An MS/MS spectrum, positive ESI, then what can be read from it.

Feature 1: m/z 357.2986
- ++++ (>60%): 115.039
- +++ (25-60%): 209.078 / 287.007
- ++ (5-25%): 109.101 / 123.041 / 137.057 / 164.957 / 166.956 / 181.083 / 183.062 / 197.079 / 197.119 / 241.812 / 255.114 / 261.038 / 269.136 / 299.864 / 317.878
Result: Ion C21H41O4+, likely [M+H]+ of C21H40O4; structure open. It comes off at 5005 s.

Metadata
Sample origin: Mus musculus
Mass spectrometer: LTQ Orbitrap Velos
Method: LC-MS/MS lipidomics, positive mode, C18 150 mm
Material: brain cortex
Time: 1 days
Strain: C57BL/6J
Extract: MPLEx chloroform/methanol, lipid phase
Treatment: mock (PBS)
Project: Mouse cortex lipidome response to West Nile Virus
Tags: omics, lipidomics, WNV
